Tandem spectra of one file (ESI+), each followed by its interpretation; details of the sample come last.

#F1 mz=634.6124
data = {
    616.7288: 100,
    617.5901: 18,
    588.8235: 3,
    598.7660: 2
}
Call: Composition C41H80NO3+; not identified further. A better scan would help confirm this. Much of the strong signal is not assigned to this ion. Retention 62.6 min.

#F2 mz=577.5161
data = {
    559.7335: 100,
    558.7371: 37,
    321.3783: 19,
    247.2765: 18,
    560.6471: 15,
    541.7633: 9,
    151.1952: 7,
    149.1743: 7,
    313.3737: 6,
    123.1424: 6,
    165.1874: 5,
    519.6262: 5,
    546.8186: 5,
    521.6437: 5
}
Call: Composition C37H69O4+; not identified further. A better scan would help confirm this. Retention 62.7 min.

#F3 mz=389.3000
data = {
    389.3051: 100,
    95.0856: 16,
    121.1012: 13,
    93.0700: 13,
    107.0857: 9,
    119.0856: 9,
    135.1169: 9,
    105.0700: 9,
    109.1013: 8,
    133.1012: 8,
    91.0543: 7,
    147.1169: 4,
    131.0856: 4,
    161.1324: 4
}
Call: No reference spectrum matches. Tentative formulas, best first: C20H41N2O5+ 0.29. Small ions: 161.1324 C12H17+, 147.1169 C11H15+, 135.1169 C10H15+, 133.1012 C10H13+, 131.0856 C10H11+, 121.1012 C9H13+, 119.0856 C9H11+, 109.1013 C8H13+, 107.0857 C8H11+, 105.0700 C8H9+, 95.0856 C7H11+, 93.0700 C7H9+, 91.0543 C7H7+. Commonly read as 91.0543 (benzyl or tropylium), though other structures fit. Retention 62.8 min.

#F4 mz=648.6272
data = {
    630.6181: (100, "C42H80NO2+ loss of H2O"),
    284.2945: (33, "C18H38NO+"),
    266.2840: (16, "C18H36N+"),
    648.6295: (10, "C42H82NO3+ precursor"),
    302.3050: (7, "C18H40NO2+"),
    612.6071: (7, "C42H78NO+ loss of 2 H2O"),
    264.2687: (5, "C18H34N+"),
    282.2789: (5, "C18H36NO+"),
    95.0856: 4,
    347.3308: 3,
    109.1013: 2
}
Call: Tentatively the lipid Cer 42:2;O2 (C42H81NO3, [M+H]+). Confidence 0.57. Retention 62.8 min.

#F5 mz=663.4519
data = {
    495.2655: (100, "C30H40O4P+"),
    551.3273: (76, "C34H48O4P+"),
    607.3900: (23, "C38H56O4P+ loss of C4H8"),
    439.2023: (12, "C26H32O4P+"),
    663.4520: (3, "C42H64O4P+ precursor")
}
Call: Likely Tris(2,4-di-tert-butylphenyl)phosphate, CC(C)(C)c1ccc(OP(=O)(Oc2ccc(C(C)(C)C)cc2C(C)(C)C)Oc2ccc(C(C)(C)C)cc2C(C)(C)C)c(C(C)(C)C)c1 (C42H63O4P, [M+H]+). Likely class: Organic phosphoric acids and derivatives. Confidence 0.80. Retention 62.8 min.
Chance of each structure for C42H63O4P [M+H]+: 80% Tris(2,4-di-tert-butylphenyl)phosphate, CC(C)(C)c1ccc(OP(=O)(Oc2ccc(C(C)(C)C)cc2C(C)(C)C)Oc2ccc(C(C)(C)C)cc2C(C)(C)C)c(C(C)(C)C)c1; 4% tris(3,5-ditert-butylphenyl) phosphate, CC(C)(C)c1cc(OP(=O)(Oc2cc(C(C)(C)C)cc(C(C)(C)C)c2)Oc2cc(C(C)(C)C)cc(C(C)(C)C)c2)cc(C(C)(C)C)c1; 16% other

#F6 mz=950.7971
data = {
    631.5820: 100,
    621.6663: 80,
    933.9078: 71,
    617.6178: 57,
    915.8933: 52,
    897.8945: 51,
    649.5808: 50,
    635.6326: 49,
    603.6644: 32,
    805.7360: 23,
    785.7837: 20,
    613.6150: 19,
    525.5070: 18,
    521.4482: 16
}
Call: Composition C57H108NO9+; not identified further. A better scan would help confirm this. Retention 62.9 min.

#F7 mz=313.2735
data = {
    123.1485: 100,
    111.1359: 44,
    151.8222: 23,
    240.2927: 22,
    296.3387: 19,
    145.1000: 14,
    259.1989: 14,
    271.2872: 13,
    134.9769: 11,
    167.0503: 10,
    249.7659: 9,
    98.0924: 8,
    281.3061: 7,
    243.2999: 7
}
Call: Composition C19H37O3+; not identified further. A better scan would help confirm this. Much of the strong signal is not assigned to this ion. Retention 63.0 min.

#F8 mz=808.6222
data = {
    389.3049: (100, "C25H41O3+"),
    184.0732: (88, "C5H15NO4P+"),
    420.3237: 20,
    417.3362: (16, "C27H45O3+"),
    322.3468: (13, "C22H44N+"),
    95.0856: (7, "C7H11+"),
    121.1012: (7, "C9H13+"),
    93.0700: (5, "C7H9+"),
    119.0856: (5, "C9H11+"),
    146.9814: 5,
    107.0855: (4, "C8H11+"),
    392.2916: (4, "C20H43NO4P+"),
    91.0545: (4, "C7H7+"),
    625.5142: (4, "C34H74O7P+")
}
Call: Best ion formula, uncertain: C47H87NO7P+. A better scan would help confirm this. Confidence 0.69. Retention 63.1 min.

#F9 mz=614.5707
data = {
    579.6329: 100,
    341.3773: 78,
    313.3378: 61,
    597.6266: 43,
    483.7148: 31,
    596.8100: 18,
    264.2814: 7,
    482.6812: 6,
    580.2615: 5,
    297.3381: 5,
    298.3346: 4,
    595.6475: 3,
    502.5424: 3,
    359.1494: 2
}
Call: Best ion formula, uncertain: C37H76NO5+. A better scan would help confirm this. Much of the strong signal is not assigned to this ion. Retention 63.1 min.

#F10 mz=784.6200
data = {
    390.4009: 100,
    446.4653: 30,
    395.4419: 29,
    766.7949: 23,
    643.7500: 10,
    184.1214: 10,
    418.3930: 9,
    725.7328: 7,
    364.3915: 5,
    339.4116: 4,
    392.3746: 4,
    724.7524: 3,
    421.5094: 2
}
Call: Best ion formula, uncertain: C45H87NO7P+. A better scan would help confirm this. Much of the strong signal is not assigned to this ion. Retention 63.1 min.

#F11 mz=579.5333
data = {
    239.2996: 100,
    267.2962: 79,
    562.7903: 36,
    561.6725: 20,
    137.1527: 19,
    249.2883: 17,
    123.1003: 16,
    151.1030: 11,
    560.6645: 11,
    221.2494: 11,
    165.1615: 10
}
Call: Composition C37H71O4+; not identified further. A better scan would help confirm this. Retention 63.1 min.

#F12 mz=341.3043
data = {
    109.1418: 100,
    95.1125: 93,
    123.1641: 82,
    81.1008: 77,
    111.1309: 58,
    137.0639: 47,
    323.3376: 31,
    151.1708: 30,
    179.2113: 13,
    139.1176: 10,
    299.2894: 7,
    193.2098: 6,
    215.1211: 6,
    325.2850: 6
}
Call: Composition C21H41O3+; not identified further. A better scan would help confirm this. Retention 63.1 min.

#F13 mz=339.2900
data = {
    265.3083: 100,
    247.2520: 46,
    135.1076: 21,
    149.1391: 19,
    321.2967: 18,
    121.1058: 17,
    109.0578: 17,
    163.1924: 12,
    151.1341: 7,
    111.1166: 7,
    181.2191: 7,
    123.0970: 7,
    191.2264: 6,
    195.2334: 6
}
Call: Best ion formula, uncertain: C21H39O3+. A better scan would help confirm this. Much of the strong signal is not assigned to this ion. Retention 63.2 min.

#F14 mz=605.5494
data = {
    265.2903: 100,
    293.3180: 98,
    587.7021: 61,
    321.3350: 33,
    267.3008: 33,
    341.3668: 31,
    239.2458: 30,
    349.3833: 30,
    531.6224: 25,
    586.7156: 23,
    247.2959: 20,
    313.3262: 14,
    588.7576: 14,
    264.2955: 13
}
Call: Composition C39H73O4+; not identified further. A better scan would help confirm this. Retention 63.3 min.

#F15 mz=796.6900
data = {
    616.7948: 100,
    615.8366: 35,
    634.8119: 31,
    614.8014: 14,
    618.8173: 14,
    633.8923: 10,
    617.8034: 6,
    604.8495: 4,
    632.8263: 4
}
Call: Best ion formula, uncertain: C48H92NO7+. What was isolated is the M+2 isotope of that ion. Retention 63.4 min.

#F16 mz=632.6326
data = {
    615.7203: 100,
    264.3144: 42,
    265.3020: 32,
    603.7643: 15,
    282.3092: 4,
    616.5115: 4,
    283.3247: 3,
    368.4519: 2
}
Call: Best ion formula, uncertain: C42H82NO2+. Much of the strong signal is not assigned to this ion. Retention 63.4 min.

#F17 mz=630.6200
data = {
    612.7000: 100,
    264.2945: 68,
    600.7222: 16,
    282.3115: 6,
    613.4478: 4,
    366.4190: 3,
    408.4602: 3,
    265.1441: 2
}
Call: Composition C42H80NO2+; not identified further. A better scan would help confirm this. Much of the strong signal is not assigned to this ion. Retention 63.5 min.

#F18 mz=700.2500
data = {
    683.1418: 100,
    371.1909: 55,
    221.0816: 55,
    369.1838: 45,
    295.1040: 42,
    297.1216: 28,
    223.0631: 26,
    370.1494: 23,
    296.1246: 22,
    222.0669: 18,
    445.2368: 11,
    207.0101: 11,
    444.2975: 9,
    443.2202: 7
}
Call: Reads as siloxane background ion. A better scan would help confirm this. Confidence 0.93. Retention 63.6 min.

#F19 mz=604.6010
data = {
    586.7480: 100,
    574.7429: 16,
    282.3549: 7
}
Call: Composition C40H78NO2+; not identified further. A better scan would help confirm this. Much of the strong signal is not assigned to this ion. Retention 63.6 min.

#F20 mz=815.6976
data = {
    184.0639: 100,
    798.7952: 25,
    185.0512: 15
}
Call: Best ion formula, uncertain: C47H96N2O6P+. Retention 63.8 min.

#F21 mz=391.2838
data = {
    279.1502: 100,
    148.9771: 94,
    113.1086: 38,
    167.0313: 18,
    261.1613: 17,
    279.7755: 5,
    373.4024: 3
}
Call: Best ion formula, uncertain: C24H39O4+. A better scan would help confirm this. Much of the strong signal is not assigned to this ion. Retention 64.0 min.

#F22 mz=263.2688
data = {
    132.1383: (100, "C7H18NO+")
}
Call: Best ion formula, uncertain: C14H35N2O2+. Confidence 0.74. Retention 64.3 min.

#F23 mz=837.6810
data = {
    654.6165: 100,
    778.6094: (44, "C44H86NNaO6P+ loss of C3H9N"),
    146.9819: (12, "C2H5NaO4P+"),
    184.0734: 10,
    837.6838: (4, "C47H95N2NaO6P+ precursor"),
    614.6227: 2,
    632.6347: 2
}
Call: Likely the lipid SM 42:1;O2 (C47H95N2O6P, [M+Na]+). Confidence 0.82. Retention 64.5 min.

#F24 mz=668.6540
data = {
    282.2796: (100, "C18H36NO+"),
    264.2690: (79, "C18H34N+"),
    300.2901: (77, "C18H38NO2+"),
    368.3894: (35, "C24H50NO+"),
    650.6451: (26, "C42H84NO3+ loss of H2O"),
    265.2530: (24, "C18H33O+"),
    318.3007: (20, "C18H40NO3+"),
    632.6348: (19, "C42H82NO2+ loss of 2 H2O"),
    95.0858: (12, "C7H11+"),
    311.2947: (12, "C20H39O2+"),
    252.2688: (12, "C17H34N+"),
    270.2794: (9, "C17H36NO+"),
    109.1014: (9, "C8H13+"),
    312.2983: 7
}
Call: Tentatively the lipid Cer 42:0;O3 (C42H85NO4, [M+H]+). Confidence 0.70. Retention 64.5 min.

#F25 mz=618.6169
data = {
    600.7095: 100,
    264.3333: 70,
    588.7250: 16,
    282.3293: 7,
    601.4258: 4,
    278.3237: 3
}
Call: Composition C41H80NO2+; not identified further. A better scan would help confirm this. Much of the strong signal is not assigned to this ion. Retention 64.7 min.

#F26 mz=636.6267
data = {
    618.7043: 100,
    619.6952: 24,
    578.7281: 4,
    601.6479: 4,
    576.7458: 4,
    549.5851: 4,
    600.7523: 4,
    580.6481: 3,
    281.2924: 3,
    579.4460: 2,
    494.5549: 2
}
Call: Best ion formula, uncertain: C41H82NO3+. A better scan would help confirm this. Retention 64.7 min.

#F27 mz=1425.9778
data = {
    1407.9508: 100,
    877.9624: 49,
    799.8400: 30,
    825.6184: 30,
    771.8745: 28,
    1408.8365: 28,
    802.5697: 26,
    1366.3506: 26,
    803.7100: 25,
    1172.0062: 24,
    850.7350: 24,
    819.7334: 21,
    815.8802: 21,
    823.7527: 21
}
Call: Best ion formula, uncertain: C79H143O17P2+. Another ion of the same compound would help confirm this. Much of the strong signal is not assigned to this ion. Retention 64.8 min.

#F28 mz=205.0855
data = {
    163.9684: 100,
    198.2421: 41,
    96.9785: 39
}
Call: Best ion formula, uncertain: C12H13O3+. Retention 64.9 min.

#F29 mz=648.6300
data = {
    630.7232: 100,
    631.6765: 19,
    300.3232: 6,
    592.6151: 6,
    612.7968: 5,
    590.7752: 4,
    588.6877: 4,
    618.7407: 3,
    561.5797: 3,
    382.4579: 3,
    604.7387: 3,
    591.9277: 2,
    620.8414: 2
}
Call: Composition C42H82NO3+; not identified further. A better scan would help confirm this. Retention 64.9 min.

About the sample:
Sample origin: Mus musculus; MERS coronavirus
Instrument: LTQ Orbitrap Velos
Time: day 7
Method: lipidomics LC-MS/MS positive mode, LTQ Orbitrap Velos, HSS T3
Material: lung
Strain: C57BL/6J-hDPP4
Treatment: icMERS-CoV MA1 infection, 5x10^6 pfu
Dose: 5x10^6 pfu
Study: Mouse lung lipidome response to an icMERS coronavirus MM001
